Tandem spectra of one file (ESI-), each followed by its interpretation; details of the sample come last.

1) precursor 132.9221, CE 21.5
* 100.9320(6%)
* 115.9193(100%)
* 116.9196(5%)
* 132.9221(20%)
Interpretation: Reads as inorganic or metal-containing ion. This scan alone may not settle the call. Retention 182 s.

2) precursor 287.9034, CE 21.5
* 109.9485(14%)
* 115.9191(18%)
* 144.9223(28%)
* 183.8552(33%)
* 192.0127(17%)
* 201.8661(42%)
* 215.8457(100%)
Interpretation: Reads as inorganic or metal-containing ion. Retention 186 s.

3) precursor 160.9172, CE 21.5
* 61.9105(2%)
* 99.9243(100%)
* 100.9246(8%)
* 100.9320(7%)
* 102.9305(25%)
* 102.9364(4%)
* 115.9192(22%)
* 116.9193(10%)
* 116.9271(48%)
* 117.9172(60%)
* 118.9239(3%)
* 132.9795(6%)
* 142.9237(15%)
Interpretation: Reads as inorganic or metal-containing ion. The spectrum may be mixed. Retention 185 s.

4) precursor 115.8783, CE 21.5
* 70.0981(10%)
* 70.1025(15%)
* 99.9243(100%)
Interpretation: Reads as inorganic or metal-containing ion. This scan alone may not settle the call. The spectrum may be mixed. Retention 185 s.

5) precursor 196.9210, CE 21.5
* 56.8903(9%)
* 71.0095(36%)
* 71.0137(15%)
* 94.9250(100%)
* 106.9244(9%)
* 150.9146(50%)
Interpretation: Reads as inorganic or metal-containing ion. Retention 185 s.

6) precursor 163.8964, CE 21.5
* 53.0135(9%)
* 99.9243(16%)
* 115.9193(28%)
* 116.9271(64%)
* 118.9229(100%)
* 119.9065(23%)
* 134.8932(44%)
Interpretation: Reads as inorganic or metal-containing ion. Retention 184 s.

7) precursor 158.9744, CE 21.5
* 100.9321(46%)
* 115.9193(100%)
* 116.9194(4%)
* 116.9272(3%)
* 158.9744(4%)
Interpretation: Reads as inorganic or metal-containing ion. Retention 183 s.

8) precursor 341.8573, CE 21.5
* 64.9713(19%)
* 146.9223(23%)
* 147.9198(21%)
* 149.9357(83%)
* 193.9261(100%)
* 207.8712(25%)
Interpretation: Reads as inorganic or metal-containing ion. Retention 184 s.

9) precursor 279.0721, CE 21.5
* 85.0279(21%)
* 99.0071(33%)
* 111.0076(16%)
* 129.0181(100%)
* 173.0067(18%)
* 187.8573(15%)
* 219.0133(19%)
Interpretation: Composition C10H15O9-; not identified further. Retention 188 s.

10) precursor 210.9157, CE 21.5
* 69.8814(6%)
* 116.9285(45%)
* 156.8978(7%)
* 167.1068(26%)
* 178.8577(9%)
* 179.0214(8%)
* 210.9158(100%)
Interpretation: Reads as inorganic or metal-containing ion. Retention 188 s.

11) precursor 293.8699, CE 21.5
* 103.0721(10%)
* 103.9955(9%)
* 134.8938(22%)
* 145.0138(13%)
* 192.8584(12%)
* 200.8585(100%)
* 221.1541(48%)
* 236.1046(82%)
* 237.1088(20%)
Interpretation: Reads as inorganic or metal-containing ion. Retention 184 s.

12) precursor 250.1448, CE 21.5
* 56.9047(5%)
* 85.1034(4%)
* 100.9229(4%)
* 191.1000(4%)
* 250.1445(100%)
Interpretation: Reads as inorganic or metal-containing ion. This scan alone may not settle the call. Retention 187 s.

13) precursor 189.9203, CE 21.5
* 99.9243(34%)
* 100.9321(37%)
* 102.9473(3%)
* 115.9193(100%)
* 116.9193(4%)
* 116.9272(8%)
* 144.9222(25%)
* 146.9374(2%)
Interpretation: Reads as inorganic or metal-containing ion. Retention 183 s.

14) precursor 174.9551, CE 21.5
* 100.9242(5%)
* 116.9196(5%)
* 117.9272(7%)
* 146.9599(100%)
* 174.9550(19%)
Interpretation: Reads as inorganic or metal-containing ion. Retention 184 s.

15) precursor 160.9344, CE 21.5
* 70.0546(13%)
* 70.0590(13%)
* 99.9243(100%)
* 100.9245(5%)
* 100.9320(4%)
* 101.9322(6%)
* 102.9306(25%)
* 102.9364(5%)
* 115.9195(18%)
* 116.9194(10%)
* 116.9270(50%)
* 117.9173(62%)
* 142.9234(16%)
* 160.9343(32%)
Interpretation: Reads as inorganic or metal-containing ion. The spectrum may be mixed. Retention 188 s.

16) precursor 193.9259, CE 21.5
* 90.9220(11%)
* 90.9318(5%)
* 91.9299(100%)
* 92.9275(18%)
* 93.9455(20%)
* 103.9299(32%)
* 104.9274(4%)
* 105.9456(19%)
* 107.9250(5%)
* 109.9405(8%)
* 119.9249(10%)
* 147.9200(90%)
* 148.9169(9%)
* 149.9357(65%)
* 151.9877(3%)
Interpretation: Reads as inorganic or metal-containing ion. Retention 185 s.

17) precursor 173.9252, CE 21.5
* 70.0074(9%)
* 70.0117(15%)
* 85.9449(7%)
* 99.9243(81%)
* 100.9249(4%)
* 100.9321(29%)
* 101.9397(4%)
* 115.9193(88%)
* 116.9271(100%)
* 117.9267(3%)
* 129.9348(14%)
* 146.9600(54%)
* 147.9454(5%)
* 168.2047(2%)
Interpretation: Reads as inorganic or metal-containing ion. Retention 189 s.

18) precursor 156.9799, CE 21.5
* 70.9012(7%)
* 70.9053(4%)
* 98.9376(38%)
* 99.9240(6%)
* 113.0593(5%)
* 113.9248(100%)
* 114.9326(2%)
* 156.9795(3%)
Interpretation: Reads as inorganic or metal-containing ion. Retention 182 s.

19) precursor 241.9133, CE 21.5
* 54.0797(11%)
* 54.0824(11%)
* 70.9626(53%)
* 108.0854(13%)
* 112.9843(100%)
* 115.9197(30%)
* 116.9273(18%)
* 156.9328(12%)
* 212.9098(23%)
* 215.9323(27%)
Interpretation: Reads as inorganic or metal-containing ion. Retention 184 s.

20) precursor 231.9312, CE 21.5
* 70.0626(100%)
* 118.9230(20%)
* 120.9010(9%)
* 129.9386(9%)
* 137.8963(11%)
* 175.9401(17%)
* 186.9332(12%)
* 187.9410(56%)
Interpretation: Reads as inorganic or metal-containing ion. Retention 187 s.

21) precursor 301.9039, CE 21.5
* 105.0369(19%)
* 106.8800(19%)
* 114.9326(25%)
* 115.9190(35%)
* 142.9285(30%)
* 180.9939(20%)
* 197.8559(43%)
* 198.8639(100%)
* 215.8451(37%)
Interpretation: Reads as inorganic or metal-containing ion. Retention 183 s.

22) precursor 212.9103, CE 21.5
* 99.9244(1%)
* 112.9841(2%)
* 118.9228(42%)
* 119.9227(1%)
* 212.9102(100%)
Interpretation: Reads as inorganic or metal-containing ion. Retention 183 s.

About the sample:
Source: Solanum lycopersicum
Mass spectrometer: Thermo Q Exactive Plus Orbitrap
Study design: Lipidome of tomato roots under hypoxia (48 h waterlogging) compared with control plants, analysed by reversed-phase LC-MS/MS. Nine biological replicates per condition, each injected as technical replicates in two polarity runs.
Strain: Moneymaker
Extract: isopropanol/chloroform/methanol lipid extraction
Method: C30 reversed phase, negative mode
Treatment: hypoxia (48 h waterlogging)
Material: roots
Title: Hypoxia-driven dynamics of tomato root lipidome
